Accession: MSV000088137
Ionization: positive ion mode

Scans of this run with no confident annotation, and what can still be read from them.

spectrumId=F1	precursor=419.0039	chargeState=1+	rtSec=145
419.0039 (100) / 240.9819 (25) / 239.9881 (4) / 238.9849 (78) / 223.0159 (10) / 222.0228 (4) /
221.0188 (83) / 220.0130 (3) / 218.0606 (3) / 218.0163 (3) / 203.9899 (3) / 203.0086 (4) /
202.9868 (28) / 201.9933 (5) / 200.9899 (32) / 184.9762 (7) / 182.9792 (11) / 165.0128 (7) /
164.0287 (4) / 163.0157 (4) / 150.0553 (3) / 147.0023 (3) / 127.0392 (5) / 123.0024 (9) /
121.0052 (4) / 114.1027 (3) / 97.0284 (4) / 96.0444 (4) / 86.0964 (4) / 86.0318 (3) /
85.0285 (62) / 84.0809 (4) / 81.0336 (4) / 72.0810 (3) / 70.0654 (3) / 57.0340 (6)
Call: [M+Na]+ of C12H19Cl3O8; probably Sucralose, OCC1OC(OC2(CCl)OC(CCl)C(O)C2O)C(O)C(O)C1Cl or a near isomer. Class: Organooxygen compounds. Estimated probability 0.86.
Candidates for C12H19Cl3O8 [M+Na]+, with the chance of each: 0.86 Sucralose, OCC1OC(OC2(CCl)OC(CCl)C(O)C2O)C(O)C(O)C1Cl; 0.14 none of these
Fragment ions: 57.0340 C3H5O+; 81.0336 C5H5O+; 85.0285 C4H5O2+; 97.0284 C5H5O2+; 127.0392 C6H7O3+; 203.0086 C6H9ClNaO4+; 221.0188 C6H11ClNaO5+ (loss of C6H8Cl2O3); 223.0159 C11H8ClO3+ (loss of CH11Cl2NaO5); 238.9849 C6H10Cl2NaO4+ (loss of C6H9ClO4); 240.9819 C11H7Cl2O2+ (loss of CH12ClNaO6); 419.0039 C12H19Cl3NaO8+ precursor

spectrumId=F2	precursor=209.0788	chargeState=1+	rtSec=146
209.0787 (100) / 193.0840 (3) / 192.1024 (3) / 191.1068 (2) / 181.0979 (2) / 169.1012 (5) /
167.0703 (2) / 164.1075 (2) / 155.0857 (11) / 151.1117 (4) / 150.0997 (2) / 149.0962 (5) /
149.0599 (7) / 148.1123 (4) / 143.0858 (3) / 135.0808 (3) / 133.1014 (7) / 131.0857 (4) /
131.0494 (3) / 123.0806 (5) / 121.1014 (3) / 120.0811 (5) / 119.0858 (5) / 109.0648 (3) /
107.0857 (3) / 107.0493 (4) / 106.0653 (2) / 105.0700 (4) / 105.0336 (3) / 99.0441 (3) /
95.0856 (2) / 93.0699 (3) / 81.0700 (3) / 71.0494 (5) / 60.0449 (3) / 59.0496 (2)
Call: Fragments with one fitting formula: 123.0806 C8H11O+, 109.0648 C7H9O+, 107.0857 C8H11+, 106.0653 C7H8N+, 99.0441 C5H7O2+, 95.0856 C7H11+, 93.0699 C7H9+, 81.0700 C6H9+, 71.0494 C4H7O+, 60.0449 C2H6NO+, 59.0496 C3H7O+.

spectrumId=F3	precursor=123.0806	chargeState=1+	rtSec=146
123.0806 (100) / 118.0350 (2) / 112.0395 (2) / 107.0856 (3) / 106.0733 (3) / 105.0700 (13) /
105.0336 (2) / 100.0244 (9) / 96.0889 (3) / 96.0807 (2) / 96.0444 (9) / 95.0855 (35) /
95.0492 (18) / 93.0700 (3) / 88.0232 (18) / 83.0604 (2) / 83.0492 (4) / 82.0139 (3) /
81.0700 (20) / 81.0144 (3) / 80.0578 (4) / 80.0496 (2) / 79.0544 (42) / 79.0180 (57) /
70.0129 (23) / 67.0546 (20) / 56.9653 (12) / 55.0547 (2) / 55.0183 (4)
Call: Likely formula C8H10O ([M+H]+, ion C8H11O+). Estimated probability 0.86.
Fragment ions: 55.0183 C3H3O+ (loss of C5H8); 67.0546 C5H7+ (loss of C3H4O); 79.0180 C5H3O+ (loss of C3H8); 79.0544 C6H7+ (loss of C2H4O); 81.0700 C6H9+ (loss of C2H2O); 83.0492 C5H7O+ (loss of C3H4); 93.0700 C7H9+ (loss of CH2O); 95.0492 C6H7O+ (loss of C2H4); 95.0855 C7H11+ (loss of CO); 105.0700 C8H9+ (loss of H2O); 123.0806 C8H11O+ precursor

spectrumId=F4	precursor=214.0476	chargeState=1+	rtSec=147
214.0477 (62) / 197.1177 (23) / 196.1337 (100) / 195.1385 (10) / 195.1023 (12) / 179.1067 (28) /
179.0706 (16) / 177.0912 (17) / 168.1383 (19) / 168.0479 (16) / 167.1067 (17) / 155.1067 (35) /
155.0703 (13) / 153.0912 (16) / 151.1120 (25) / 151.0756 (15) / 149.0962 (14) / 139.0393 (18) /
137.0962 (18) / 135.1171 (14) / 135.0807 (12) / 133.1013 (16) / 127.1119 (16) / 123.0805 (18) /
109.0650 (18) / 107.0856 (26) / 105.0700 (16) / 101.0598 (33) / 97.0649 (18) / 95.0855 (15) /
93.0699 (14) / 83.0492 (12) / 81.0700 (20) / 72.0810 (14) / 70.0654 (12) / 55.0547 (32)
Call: Best ion formula, uncertain: C10H9NNaO3+. Another ion of the same compound would help confirm this. Some main peaks are unassigned, so the spectrum may be mixed.

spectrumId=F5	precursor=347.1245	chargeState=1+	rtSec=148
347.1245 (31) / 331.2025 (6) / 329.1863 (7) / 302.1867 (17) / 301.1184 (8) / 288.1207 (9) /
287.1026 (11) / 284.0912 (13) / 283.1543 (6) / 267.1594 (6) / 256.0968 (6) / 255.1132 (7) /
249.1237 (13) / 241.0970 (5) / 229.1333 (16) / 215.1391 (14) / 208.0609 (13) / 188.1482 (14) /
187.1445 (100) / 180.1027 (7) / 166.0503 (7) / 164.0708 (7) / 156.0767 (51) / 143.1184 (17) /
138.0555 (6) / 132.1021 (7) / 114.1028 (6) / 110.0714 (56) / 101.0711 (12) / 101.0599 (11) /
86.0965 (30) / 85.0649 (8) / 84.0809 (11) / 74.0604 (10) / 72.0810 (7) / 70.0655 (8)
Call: Best ion formula, uncertain: C17H19N2O6+. A better scan would help confirm this.

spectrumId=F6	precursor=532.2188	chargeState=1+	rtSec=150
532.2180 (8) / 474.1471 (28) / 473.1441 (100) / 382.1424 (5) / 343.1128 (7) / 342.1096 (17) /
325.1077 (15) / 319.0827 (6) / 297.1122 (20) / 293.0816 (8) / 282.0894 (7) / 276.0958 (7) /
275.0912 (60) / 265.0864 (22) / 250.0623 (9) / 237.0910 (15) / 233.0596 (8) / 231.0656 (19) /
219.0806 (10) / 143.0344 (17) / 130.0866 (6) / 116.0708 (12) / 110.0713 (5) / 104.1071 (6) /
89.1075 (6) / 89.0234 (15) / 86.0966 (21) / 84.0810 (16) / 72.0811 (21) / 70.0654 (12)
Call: Best ion formula, uncertain: C27H34NO10+. A better scan would help confirm this. Estimated probability 0.72.
Fragment ions: 70.0654 C4H8N+; 72.0811 C4H10N+; 84.0810 C5H10N+; 86.0966 C5H12N+; 89.0234 C3H5O3+; 104.1071 C5H14NO+; 116.0708 C5H10NO2+; 130.0866 C6H12NO2+; 143.0344 C6H7O4+; 219.0806 C16H11O+; 231.0656 C13H11O4+; 233.0596 C16H9O2+; 237.0910 C16H13O2+; 265.0864 C17H13O3+; 275.0912 C15H15O5+; 293.0816 C18H13O4+; 297.1122 C18H17O4+; 319.0827 C16H15O7+; 325.1077 C19H17O5+; 342.1096 C19H18O6+•; 473.1441 C24H25O10+ (loss of C3H9N); 532.2180 C27H34NO10+ precursor

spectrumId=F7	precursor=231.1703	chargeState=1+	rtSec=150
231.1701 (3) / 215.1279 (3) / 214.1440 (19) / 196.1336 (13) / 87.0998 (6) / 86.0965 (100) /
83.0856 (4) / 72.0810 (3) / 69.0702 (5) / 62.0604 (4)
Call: Likely formula C11H22N2O3 ([M+H]+, ion C11H23N2O3+). Class: Carboxylic acids and derivatives. Estimated probability 0.91.
Candidates for C11H22N2O3 [M+H]+, with the chance of each: 0.17 Valylleucine, CC(C)CC(NC(=O)C(N)C(C)C)C(=O)O; 0.11 ValylIsoleucine, CCC(C)C(NC(=O)C(N)C(C)C)C(=O)O; 0.72 none of these
Fragment ions: 62.0604 C2H8NO+ (loss of C9H15NO2); 69.0702 C5H9+ (loss of C6H14N2O3); 83.0856 C6H11+ (loss of C5H12N2O3); 86.0965 C5H12N+ (loss of C6H11NO3); 196.1336 C11H18NO2+ (loss of H2O + NH3); 214.1440 C11H20NO3+ (loss of NH3); 231.1701 C11H23N2O3+ precursor

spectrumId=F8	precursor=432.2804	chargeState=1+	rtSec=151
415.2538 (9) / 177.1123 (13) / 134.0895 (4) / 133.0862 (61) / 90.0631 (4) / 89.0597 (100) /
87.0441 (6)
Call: Likely Nonaethylene glycol, OCCOCCOCCOCCOCCOCCOCCOCCOCCO (C18H38O10, [M+NH4]+). Class: Organooxygen compounds. Estimated probability 0.88.
Candidates for C18H38O10 [M+NH4]+, with the chance of each: 0.88 Nonaethylene glycol, OCCOCCOCCOCCOCCOCCOCCOCCOCCO; 0.12 none of these
Fragment ions: 87.0441 C4H7O2+; 89.0597 C4H9O2+; 133.0862 C6H13O3+; 177.1123 C8H17O4+; 415.2538 C18H39O10+ (loss of NH3)

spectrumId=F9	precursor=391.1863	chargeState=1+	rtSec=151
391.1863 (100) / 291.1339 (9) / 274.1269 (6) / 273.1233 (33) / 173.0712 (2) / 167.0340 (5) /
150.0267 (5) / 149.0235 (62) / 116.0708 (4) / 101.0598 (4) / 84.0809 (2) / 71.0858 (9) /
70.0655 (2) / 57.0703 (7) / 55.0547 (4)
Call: Tentative formulas, best first: C20H27N2O6+, score 0.71. Assuming C20H27N2O6+: fragment formulas: 291.1339 C15H19N2O4+, 273.1233 C15H17N2O3+, 167.0340 C8H7O4+, 149.0235 C8H5O3+, 116.0708 C5H10NO2+, 101.0598 C5H9O2+, 71.0858 C5H11+, 57.0703 C4H9+, 55.0547 C4H7+.

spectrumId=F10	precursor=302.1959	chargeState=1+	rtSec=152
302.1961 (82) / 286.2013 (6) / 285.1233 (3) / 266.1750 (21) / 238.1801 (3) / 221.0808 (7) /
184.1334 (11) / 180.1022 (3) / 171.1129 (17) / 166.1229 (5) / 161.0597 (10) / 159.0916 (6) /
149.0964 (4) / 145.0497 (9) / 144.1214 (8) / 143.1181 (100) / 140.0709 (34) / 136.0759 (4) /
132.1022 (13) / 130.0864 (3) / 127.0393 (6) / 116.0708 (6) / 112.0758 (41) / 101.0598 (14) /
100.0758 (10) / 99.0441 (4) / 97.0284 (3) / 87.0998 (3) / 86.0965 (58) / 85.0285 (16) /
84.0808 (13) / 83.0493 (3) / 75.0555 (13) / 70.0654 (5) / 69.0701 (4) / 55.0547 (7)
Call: Best ion formula, uncertain: C15H28NO5+. A better scan would help confirm this. Estimated probability 0.74.
Fragment ions: 55.0547 C4H7+; 70.0654 C4H8N+; 84.0808 C5H10N+; 85.0285 C4H5O2+; 86.0965 C5H12N+; 99.0441 C5H7O2+; 100.0758 C5H10NO+; 101.0598 C5H9O2+; 112.0758 C6H10NO+ (loss of C9H18O4); 116.0708 C5H10NO2+ (loss of C10H18O3); 127.0393 C6H7O3+ (loss of C9H21NO2); 132.1022 C6H14NO2+ (loss of C9H14O3); 140.0709 C7H10NO2+ (loss of C8H18O3); 145.0497 C6H9O4+ (loss of C9H19NO); 149.0964 C10H13O+ (loss of C5H15NO4); 161.0597 C10H9O2+ (loss of C5H19NO3); 166.1229 C10H16NO+ (loss of C5H12O4); 184.1334 C10H18NO2+ (loss of C5H10O3); 266.1750 C15H24NO3+ (loss of 2 H2O); 302.1961 C15H28NO5+ precursor

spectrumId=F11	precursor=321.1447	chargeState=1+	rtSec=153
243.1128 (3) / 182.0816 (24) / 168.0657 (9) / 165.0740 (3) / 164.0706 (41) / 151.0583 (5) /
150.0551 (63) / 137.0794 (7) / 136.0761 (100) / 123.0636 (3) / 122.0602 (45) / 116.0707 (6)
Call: Best ion formula, uncertain: C16H21N2O5+. This spectrum alone may not be enough to confirm it. Estimated probability 0.68.
Fragment ions: 116.0707 C5H10NO2+; 122.0602 C7H8NO+ (loss of C9H13NO4); 136.0761 C8H10NO+ (loss of C8H11NO4); 150.0551 C8H8NO2+ (loss of C8H13NO3); 164.0706 C9H10NO2+ (loss of C7H11NO3); 168.0657 C8H10NO3+ (loss of C8H11NO2); 182.0816 C9H12NO3+ (loss of C7H9NO2)

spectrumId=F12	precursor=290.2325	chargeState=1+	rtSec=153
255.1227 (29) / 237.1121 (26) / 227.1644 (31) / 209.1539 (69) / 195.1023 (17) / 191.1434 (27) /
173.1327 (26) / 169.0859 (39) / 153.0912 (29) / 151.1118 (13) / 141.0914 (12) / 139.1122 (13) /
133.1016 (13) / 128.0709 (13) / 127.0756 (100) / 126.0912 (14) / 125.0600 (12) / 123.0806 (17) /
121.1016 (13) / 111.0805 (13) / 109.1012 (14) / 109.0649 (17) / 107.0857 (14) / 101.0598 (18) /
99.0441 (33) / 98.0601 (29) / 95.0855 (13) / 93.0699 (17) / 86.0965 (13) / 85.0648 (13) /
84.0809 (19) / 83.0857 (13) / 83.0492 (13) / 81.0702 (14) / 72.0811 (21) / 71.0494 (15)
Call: Best ion formula, uncertain: C15H32NO4+. Estimated probability 0.74.
Fragment ions: 71.0494 C4H7O+; 81.0702 C6H9+; 83.0492 C5H7O+; 83.0857 C6H11+; 85.0648 C5H9O+; 93.0699 C7H9+ (loss of C8H23NO4); 95.0855 C7H11+ (loss of C8H21NO4); 99.0441 C5H7O2+ (loss of C10H25NO2); 101.0598 C5H9O2+ (loss of C10H23NO2); 107.0857 C8H11+ (loss of C7H21NO4); 109.0649 C7H9O+ (loss of C8H23NO3); 109.1012 C8H13+ (loss of C7H19NO4); 111.0805 C7H11O+ (loss of C8H21NO3); 121.1016 C9H13+ (loss of C6H19NO4); 123.0806 C8H11O+ (loss of C7H21NO3); 125.0600 C7H9O2+ (loss of C8H23NO2); 127.0756 C7H11O2+ (loss of C8H21NO2); 133.1016 C10H13+ (loss of C5H19NO4); 139.1122 C9H15O+ (loss of C6H17NO3); 141.0914 C8H13O2+ (loss of C7H19NO2); 151.1118 C10H15O+ (loss of C5H17NO3); 153.0912 C9H13O2+ (loss of C6H19NO2); 173.1327 C13H17+ (loss of C2H15NO4); 191.1434 C13H19O+ (loss of C2H13NO3); 209.1539 C13H21O2+ (loss of C2H11NO2); 227.1644 C13H23O3+ (loss of C2H9NO)

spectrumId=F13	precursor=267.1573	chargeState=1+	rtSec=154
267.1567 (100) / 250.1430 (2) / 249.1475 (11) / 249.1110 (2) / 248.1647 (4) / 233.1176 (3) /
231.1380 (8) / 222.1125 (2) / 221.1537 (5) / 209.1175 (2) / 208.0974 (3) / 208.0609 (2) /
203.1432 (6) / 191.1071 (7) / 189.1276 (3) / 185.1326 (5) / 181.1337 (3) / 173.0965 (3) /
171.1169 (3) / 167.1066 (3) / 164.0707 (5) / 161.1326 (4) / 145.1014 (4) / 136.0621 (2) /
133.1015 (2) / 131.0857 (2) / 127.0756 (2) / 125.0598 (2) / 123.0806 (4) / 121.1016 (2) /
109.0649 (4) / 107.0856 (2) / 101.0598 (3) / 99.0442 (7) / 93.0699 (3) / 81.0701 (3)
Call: Precursor loses H2O to 249.1475. Fragments with one fitting formula: 161.1326 C12H17+, 136.0621 C5H6N5+, 131.0857 C10H11+, 127.0756 C7H11O2+, 125.0598 C7H9O2+, 123.0806 C8H11O+, 109.0649 C7H9O+, 107.0856 C8H11+, 101.0598 C5H9O2+, 99.0442 C5H7O2+, 93.0699 C7H9+, 81.0701 C6H9+. Commonly read as 136.0621 (protonated adenine), though other structures fit.

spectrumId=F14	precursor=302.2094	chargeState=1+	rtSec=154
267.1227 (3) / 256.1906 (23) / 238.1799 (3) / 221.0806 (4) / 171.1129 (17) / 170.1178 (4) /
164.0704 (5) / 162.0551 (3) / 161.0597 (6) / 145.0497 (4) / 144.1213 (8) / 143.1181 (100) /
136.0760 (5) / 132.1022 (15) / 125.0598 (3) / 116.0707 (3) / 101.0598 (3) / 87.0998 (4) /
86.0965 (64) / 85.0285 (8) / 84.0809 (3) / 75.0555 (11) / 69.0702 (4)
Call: Best ion formula, uncertain: C14H28N3O4+. Estimated probability 0.69.
Fragment ions: 75.0555 C2H7N2O+; 85.0285 C4H5O2+; 86.0965 C5H12N+; 132.1022 C6H14NO2+ (loss of C8H14N2O2); 136.0760 C8H10NO+ (loss of C6H18N2O3); 143.1181 C7H15N2O+ (loss of C7H13NO3); 145.0497 C6H9O4+ (loss of C8H19N3); 161.0597 C10H9O2+ (loss of C4H19N3O2); 164.0704 C9H10NO2+ (loss of C5H18N2O2); 170.1178 C9H16NO2+ (loss of C5H12N2O2); 171.1129 C8H15N2O2+ (loss of C6H13NO2)

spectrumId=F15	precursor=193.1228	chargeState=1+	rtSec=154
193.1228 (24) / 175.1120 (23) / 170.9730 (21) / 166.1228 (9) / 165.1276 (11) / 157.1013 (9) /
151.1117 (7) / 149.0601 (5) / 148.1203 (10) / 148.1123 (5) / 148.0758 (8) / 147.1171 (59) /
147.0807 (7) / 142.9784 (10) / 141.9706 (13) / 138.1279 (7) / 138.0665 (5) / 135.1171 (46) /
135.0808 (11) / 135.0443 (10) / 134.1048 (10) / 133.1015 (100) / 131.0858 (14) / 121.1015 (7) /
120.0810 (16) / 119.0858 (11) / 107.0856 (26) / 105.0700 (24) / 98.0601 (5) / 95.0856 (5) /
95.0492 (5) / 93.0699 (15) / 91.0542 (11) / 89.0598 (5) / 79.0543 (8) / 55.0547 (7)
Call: Precursor loses H2O to 175.1120, CO to 165.1276, CH2O2 to 147.1171, C2H4O2 to 133.1015. Tentative formulas, best first: C12H17O2+, score 0.75. Assuming C12H17O2+: fragments: 175.1120 C12H15O+, 165.1276 C11H17O+, 157.1013 C12H13+, 151.1117 C10H15O+, 149.0601 C9H9O2+, 147.1171 C11H15+, 147.0807 C10H11O+, 135.1171 C10H15+, 135.0808 C9H11O+, 135.0443 C8H7O2+, 133.1015 C10H13+, 131.0858 C10H11+, 121.1015 C9H13+, 119.0858 C9H11+, 107.0856 C8H11+, 105.0700 C8H9+, 95.0856 C7H11+, 95.0492 C6H7O+, 93.0699 C7H9+, 91.0542 C7H7+, 79.0543 C6H7+, 55.0547 C4H7+.

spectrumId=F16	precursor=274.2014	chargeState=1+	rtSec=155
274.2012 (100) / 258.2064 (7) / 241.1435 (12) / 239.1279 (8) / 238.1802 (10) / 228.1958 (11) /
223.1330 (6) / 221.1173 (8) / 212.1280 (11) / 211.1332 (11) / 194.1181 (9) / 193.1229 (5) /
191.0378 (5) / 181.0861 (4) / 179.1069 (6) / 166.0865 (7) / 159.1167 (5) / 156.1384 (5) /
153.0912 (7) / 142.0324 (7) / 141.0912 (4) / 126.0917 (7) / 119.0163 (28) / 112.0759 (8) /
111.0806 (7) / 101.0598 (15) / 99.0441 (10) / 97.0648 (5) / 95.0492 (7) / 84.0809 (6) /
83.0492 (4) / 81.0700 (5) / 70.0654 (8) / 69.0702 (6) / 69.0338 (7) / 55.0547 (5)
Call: Best ion formula, uncertain: C14H28NO4+. Estimated probability 0.63.
Fragment ions: 55.0547 C4H7+; 69.0338 C4H5O+; 69.0702 C5H9+; 70.0654 C4H8N+; 81.0700 C6H9+ (loss of C8H19NO4); 83.0492 C5H7O+ (loss of C9H21NO3); 84.0809 C5H10N+ (loss of C9H18O4); 95.0492 C6H7O+ (loss of C8H21NO3); 97.0648 C6H9O+ (loss of C8H19NO3); 99.0441 C5H7O2+ (loss of C9H21NO2); 101.0598 C5H9O2+ (loss of C9H19NO2); 111.0806 C7H11O+ (loss of C7H17NO3); 112.0759 C6H10NO+ (loss of C8H18O3); 126.0917 C7H12NO+ (loss of C7H16O3); 141.0912 C8H13O2+ (loss of C6H15NO2); 156.1384 C9H18NO+ (loss of C5H10O3); 159.1167 C12H15+ (loss of C2H13NO4); 179.1069 C11H15O2+ (loss of C3H13NO2); 193.1229 C12H17O2+ (loss of C2H11NO2); 194.1181 C11H16NO2+ (loss of C3H12O2); 211.1332 C12H19O3+ (loss of C2H9NO); 212.1280 C11H18NO3+ (loss of C3H10O); 228.1958 C13H26NO2+ (loss of CH2O2); 238.1802 C14H24NO2+ (loss of 2 H2O); 274.2012 C14H28NO4+ precursor
